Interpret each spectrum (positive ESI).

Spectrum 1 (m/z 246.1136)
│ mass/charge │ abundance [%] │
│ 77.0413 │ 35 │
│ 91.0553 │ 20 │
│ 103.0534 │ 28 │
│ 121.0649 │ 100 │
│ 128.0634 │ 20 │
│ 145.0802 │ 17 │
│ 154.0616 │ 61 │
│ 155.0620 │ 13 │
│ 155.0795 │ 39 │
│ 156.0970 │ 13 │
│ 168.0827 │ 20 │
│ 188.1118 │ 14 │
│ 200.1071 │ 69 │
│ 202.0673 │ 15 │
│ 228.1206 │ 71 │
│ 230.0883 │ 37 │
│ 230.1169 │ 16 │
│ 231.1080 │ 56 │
Precursor loses CH2O2 to 200.1071. By mass alone: 91.0553 C7H7+. Retention 933 s.

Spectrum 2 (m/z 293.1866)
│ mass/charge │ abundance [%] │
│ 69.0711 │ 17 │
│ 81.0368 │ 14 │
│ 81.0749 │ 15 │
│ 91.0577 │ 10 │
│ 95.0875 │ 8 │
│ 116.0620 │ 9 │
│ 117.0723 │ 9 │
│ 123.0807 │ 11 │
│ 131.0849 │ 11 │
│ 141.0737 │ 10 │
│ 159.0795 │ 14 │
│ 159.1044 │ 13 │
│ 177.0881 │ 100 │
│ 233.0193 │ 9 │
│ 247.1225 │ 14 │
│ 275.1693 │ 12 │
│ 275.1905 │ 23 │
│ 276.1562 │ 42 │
C16H25N2O3+; most likely C16H24N2O3 as [M+H]+. No structure assigned. Much of the strong signal is not assigned to this ion. Retention 934 s.

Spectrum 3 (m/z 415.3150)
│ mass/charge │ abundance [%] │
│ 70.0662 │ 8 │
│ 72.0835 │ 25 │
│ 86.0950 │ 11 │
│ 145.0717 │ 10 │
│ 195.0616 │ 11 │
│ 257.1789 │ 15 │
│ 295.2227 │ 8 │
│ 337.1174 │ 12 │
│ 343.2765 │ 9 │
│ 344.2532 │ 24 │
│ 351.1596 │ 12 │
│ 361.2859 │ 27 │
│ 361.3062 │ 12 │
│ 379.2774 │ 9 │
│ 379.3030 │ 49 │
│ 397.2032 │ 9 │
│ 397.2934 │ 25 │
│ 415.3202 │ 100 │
Precursor loses 3 H2O to 361.2859. By mass alone: 70.0662 C4H8N+. Retention 934 s.

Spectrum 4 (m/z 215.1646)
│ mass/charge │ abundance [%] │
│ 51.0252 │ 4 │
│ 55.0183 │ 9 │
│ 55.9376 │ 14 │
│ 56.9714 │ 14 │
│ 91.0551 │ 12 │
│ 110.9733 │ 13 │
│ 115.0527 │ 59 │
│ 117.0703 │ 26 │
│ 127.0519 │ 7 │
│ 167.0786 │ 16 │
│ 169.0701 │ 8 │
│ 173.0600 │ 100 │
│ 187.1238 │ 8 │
By mass alone: 55.0183 C3H3O+. Retention 935 s.

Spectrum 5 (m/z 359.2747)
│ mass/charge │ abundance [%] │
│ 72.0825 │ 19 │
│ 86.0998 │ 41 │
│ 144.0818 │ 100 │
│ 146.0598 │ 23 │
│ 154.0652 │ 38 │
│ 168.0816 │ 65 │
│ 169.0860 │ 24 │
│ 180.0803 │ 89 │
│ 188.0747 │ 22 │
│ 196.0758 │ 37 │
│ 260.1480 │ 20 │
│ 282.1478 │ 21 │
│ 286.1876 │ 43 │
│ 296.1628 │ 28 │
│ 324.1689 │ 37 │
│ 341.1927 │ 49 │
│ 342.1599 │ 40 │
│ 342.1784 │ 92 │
By mass alone: 144.0818 C10H10N+. Retention 935 s.

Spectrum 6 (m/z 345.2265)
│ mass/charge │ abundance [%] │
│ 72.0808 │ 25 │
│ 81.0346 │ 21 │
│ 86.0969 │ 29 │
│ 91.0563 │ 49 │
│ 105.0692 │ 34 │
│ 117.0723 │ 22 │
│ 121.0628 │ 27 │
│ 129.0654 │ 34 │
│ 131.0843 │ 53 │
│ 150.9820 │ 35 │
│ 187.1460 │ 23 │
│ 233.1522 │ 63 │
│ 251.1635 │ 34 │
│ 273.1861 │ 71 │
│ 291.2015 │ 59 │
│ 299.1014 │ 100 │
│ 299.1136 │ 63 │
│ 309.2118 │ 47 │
By mass alone: 129.0654 C5H9N2O2+, 86.0969 C5H12N+, 81.0346 C5H5O+, 72.0808 C4H10N+. Retention 936 s.

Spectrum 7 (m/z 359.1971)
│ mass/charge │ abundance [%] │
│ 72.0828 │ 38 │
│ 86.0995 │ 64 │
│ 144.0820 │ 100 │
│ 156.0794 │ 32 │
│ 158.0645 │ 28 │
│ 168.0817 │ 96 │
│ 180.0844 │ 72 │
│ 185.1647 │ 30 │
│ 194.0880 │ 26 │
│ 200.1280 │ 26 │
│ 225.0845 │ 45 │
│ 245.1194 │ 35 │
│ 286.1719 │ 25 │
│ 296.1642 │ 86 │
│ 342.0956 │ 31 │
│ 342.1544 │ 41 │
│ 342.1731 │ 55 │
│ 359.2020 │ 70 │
By mass alone: 144.0820 C10H10N+. Retention 936 s.

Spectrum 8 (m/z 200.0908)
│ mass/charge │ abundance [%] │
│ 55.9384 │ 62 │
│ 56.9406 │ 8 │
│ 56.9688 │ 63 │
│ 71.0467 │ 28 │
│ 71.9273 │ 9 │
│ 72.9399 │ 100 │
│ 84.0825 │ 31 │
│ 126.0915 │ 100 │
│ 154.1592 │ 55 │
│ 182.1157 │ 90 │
Precursor loses C2H2O3 to 126.0915. Retention 938 s.

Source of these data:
Source given for the study: vinegar
Mass spectrometer: Agilent 5977B,  TripleTOF5600
Run details: material: commercial vinegar
Dataset: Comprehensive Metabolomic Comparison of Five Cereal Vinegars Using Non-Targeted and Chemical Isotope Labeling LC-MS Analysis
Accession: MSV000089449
